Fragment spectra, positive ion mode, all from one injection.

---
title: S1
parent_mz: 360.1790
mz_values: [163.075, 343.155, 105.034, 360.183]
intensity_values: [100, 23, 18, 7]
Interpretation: [M+NH4]+ of C20H22O5; a weak lead is Di(propylene glycol) dibenzoate, CC(COCC(C)OC(=O)c1ccccc1)OC(=O)c1ccccc1 or something close to it. (p = 0.58). Observed at 1.0 min.
Candidates for C20H22O5 [M+NH4]+, with the chance of each: Di(propylene glycol) dibenzoate, CC(COCC(C)OC(=O)c1ccccc1)OC(=O)c1ccccc1, p=0.40; 3-(3-benzoyloxypropoxy)propyl benzoate, O=C(OCCCOCCCOC(=O)c1ccccc1)c1ccccc1, p=0.08; 2-(2-benzoyloxypropoxy)propyl benzoate, CC(COC(=O)c1ccccc1)OCC(C)OC(=O)c1ccccc1, p=0.04; 2-(1-benzoyloxypropan-2-yloxy)propyl benzoate, CC(COC(=O)c1ccccc1)OC(C)COC(=O)c1ccccc1, p=0.03; not listed, p=0.45
Peaks: 105.034 C7H5O+; 163.075 C10H11O2+; 343.155 C20H23O5+ (NH3 lost); 360.183 precursor

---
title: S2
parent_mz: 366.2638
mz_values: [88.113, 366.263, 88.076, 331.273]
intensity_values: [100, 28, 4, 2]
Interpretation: Tentative composition C21H36NO4+. (p = 0.85). Observed at 1.0 min.
Candidates for C21H35NO4 [M+H]+, with the chance of each: CCCCCCCCCCCCNC(Cc1ccc(O)c(O)c1)C(=O)O, p=0.05; not listed, p=0.95
Peaks: 88.113 C5H14N+; 366.263 precursor

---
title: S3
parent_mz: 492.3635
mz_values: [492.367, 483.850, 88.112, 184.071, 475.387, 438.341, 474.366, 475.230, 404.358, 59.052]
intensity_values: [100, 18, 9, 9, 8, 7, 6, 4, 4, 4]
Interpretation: Low-mass fragments fit 88.112 C5H14N+. Observed at 1.0 min.

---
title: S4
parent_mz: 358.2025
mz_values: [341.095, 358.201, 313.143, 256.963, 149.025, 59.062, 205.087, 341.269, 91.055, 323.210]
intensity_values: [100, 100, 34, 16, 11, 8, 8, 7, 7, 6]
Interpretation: Mass differences fit C2H7N to 313.143. Low-mass fragments fit 91.055 C7H7+. Observed at 1.0 min.

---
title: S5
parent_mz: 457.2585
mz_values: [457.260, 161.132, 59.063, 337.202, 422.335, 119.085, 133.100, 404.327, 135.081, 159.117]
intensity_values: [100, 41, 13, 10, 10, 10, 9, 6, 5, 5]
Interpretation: Low-mass fragments fit 161.132 C12H17+, 159.117 C12H15+, 135.081 C9H11O+, 133.100 C10H13+, 119.085 C9H11+. Observed at 1.0 min.

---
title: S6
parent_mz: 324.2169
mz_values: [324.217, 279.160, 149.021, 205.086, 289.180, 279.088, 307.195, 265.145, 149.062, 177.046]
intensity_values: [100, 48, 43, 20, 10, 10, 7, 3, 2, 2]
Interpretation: The ion is C18H30NO4+. A better scan would help confirm this. Observed at 1.1 min.

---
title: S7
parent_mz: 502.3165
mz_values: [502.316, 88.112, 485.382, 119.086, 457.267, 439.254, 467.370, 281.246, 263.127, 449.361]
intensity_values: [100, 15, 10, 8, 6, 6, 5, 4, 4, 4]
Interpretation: Low-mass fragments fit 119.086 C9H11+, 88.112 C5H14N+. Observed at 1.1 min.

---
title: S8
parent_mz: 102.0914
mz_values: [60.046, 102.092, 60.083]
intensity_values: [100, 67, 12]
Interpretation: Tentative composition C5H12NO+. Observed at 1.1 min.

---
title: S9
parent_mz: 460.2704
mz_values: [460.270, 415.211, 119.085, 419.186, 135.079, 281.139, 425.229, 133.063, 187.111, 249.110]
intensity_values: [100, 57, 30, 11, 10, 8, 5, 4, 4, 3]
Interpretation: C26H38NO6+; most likely C26H34O6 as [M+NH4]+. No structure assigned. (p = 0.77). Observed at 1.1 min.
Peaks: 119.085 C9H11+; 135.079 C9H11O+; 187.111 C13H15O+; 281.139 C15H21O5+; 415.211 C24H31O6+ (C2H7N lost); 460.270 precursor

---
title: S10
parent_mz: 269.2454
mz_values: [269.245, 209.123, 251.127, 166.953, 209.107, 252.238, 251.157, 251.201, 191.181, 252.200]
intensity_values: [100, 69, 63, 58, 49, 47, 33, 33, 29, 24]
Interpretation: No confident match or formula. Observed at 1.2 min.

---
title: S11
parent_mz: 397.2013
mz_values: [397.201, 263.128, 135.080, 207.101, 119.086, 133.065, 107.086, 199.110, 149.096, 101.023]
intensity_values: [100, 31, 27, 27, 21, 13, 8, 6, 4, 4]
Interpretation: Tentative composition C24H29O5+. (p = 0.58). Observed at 1.2 min.
Candidates for C24H30O6 [M+H-H2O]+, with the chance of each: Dimethyldibenzylidene sorbitol, Cc1ccc(C2OC3COC(c4ccc(C)c(C)c4)OC3C(C(O)CO)O2)cc1C, p=0.10; Cc1cc(C)cc(C2OC3COC(c4cc(C)cc(C)c4)OC3C(C(O)CO)O2)c1, p=0.03; not listed, p=0.87
Peaks: 101.023 C4H5O3+; 107.086 C8H11+; 119.086 C9H11+; 133.065 C9H9O+; 135.080 C9H11O+; 149.096 C10H13O+; 207.101 C12H15O3+; 263.128 C15H19O4+; 397.201 precursor

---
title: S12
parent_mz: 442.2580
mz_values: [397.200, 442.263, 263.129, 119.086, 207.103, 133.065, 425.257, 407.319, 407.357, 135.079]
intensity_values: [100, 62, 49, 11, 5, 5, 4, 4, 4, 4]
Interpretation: Mass differences fit C2H7N to 397.200. Low-mass fragments fit 119.086 C9H11+. Observed at 1.2 min.

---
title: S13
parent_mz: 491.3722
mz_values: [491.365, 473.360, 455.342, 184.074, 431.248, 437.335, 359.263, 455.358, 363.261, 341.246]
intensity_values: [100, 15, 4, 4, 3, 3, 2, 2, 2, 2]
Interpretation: Mass differences fit H2O to 473.360. Observed at 1.2 min.

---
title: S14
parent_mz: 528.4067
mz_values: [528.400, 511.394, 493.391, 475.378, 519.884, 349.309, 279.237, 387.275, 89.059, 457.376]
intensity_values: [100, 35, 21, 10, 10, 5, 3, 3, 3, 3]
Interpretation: Low-mass fragments fit 89.059 C4H9O2+. Observed at 1.2 min.

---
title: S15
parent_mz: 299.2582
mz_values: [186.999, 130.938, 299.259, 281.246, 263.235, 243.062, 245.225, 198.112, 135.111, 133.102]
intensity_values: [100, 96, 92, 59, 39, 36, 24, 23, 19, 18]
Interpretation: The ion is C18H35O3+. A better scan would help confirm this. Observed at 1.2 min.

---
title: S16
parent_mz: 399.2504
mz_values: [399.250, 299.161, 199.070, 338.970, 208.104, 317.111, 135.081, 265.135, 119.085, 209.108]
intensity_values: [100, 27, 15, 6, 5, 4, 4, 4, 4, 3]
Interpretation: [M+H]+ of C18H39O7P; best candidate, uncertain: Tri(butoxyethyl)phosphate, CCCCOCCOP(=O)(OCCOCCCC)OCCOCCCC. Observed at 1.2 min.

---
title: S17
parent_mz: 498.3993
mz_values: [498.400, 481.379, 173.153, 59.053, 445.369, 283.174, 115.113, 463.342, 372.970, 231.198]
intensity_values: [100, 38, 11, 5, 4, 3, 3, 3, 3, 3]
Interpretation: Tentative composition C25H56NO8+. A better scan would help confirm this. Observed at 1.2 min.

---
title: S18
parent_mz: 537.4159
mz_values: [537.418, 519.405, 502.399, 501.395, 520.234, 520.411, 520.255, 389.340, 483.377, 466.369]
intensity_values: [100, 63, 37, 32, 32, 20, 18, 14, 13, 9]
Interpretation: Tentative composition C32H57O6+. (p = 0.52). Observed at 1.2 min.
Peaks: 389.340 C26H45O2+; 501.395 C32H53O4+ (2 H2O lost); 502.399 C32H54O4+•; 519.405 C32H55O5+ (H2O lost); 537.418 precursor

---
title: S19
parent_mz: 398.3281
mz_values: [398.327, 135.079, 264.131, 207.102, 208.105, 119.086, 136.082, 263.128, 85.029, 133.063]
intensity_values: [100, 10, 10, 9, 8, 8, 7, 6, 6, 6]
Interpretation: Tentative composition C23H44NO4+. Observed at 1.3 min.

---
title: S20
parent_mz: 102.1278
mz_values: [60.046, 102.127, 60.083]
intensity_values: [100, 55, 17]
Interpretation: Tentative composition C6H16N+. Observed at 1.3 min.

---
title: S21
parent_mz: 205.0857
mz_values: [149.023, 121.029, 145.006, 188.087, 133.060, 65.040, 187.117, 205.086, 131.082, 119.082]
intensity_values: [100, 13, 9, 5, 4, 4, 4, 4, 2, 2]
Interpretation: The ion is C12H13O3+. A better scan would help confirm this. (p = 0.94). Observed at 1.3 min.
Candidates for C12H14O4 [M+H-H2O]+, with the chance of each: Monobutyl phthalate, CCCCOC(=O)c1ccccc1C(=O)O, p=0.27; not listed, p=0.73
Peaks: 121.029 C7H5O2+ (C5H8O lost); 149.023 C8H5O3+ (C4H8 lost); 205.086 precursor

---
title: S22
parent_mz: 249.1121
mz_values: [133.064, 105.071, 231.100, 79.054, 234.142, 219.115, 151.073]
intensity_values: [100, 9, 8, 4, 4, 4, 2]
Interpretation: Tentative formulas, best first: C14H17O4+ (score 0.95, explains 44%). Top candidate: [M+H]+ of C14H16O4. Assuming C14H17O4+: assigned ions: 133.064 C9H9O+, 79.054 C6H7+. Observed at 1.3 min.

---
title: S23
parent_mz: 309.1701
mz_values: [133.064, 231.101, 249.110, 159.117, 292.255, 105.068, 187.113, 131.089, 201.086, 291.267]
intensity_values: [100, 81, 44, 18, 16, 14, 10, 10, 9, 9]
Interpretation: Tentative composition C17H25O5+. The call may need more than this one scan. (p = 0.64). Observed at 1.3 min.
Peaks: 133.064 C9H9O+; 159.117 C12H15+; 231.101 C14H15O3+ (C3H10O2 lost)

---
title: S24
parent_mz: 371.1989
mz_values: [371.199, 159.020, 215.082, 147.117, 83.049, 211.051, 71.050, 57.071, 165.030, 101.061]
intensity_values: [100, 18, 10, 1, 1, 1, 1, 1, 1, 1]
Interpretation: Reads as metal adduct ion. (p = 0.51). Observed at 1.3 min.

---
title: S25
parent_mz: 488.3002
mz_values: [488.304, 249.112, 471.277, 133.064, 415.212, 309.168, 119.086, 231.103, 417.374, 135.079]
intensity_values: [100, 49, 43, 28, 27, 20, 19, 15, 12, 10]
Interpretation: Low-mass fragments fit 119.086 C9H11+. Observed at 1.3 min.

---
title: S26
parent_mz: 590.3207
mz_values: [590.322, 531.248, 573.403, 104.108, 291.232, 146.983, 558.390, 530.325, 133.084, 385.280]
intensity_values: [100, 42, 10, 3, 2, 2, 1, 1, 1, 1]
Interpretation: Likely the lipid LPC 22:6 (C30H50NO7P, [M+Na]+). (p = 0.73). Observed at 1.3 min.
Peaks: 146.983 C2H5NaO4P+; 291.232 C19H31O2+; 531.248 C27H41NaO7P+ (C3H9N lost); 590.322 precursor

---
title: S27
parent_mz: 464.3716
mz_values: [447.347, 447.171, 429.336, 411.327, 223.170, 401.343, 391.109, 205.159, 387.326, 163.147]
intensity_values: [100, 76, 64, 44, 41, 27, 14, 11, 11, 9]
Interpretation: C28H50NO4+; most likely C28H46O4 as [M+NH4]+. No structure assigned. (p = 0.74). Observed at 1.5 min.
Peaks: 163.147 C12H19+; 205.159 C14H21O+; 223.170 C14H23O2+; 387.326 C26H43O2+ (C2H7NO2 lost); 401.343 C27H45O2+ (CH5NO2 lost); 411.327 C28H43O2+ (2 H2O + NH3 lost); 429.336 C28H45O3+ (H2O + NH3 lost); 447.347 C28H47O4+ (NH3 lost)

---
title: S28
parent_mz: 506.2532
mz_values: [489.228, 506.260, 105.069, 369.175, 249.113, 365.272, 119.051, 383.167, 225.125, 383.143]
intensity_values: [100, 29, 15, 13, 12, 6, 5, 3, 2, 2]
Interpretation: Tentative composition C30H36NO6+. (p = 0.57). Observed at 1.5 min.
Peaks: 105.069 C8H9+; 249.113 C14H17O4+; 489.228 C30H33O6+ (NH3 lost)

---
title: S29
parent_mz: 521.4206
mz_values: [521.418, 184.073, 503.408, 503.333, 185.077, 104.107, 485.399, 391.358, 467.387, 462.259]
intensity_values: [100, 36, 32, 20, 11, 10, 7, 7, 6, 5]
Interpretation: Mass differences fit H2O to 503.408, 2 H2O to 485.399, 3 H2O to 467.387. Low-mass fragments fit 104.107 C5H14NO+. Possible markers: 104.107 (choline). Observed at 1.6 min.

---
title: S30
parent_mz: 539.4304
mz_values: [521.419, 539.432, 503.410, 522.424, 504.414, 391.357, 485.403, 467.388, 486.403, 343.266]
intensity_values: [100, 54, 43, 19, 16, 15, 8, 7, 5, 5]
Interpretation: C32H59O6+; most likely C32H58O6 as [M+H]+. No structure assigned. (p = 0.72). Observed at 1.6 min.
Candidates for C32H58O6 [M+H]+, with the chance of each: 13,20-dioxodotriacontanedioic acid, O=C(O)CCCCCCCCCCCC(=O)CCCCCCC(=O)CCCCCCCCCCCC(=O)O, p=0.11; not listed, p=0.89
Peaks: 391.357 C26H47O2+; 467.388 C32H51O2+ (H8O4 lost); 503.410 C32H55O4+ (2 H2O lost); 521.419 C32H57O5+ (H2O lost); 539.432 precursor

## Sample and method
Species: Homo sapiens
Sample: clinical group: fatty liver disease (NAFLD); material: serum; method: positive mode QTOF; treatment: subcutaneous leptin; time: 1 month
Study: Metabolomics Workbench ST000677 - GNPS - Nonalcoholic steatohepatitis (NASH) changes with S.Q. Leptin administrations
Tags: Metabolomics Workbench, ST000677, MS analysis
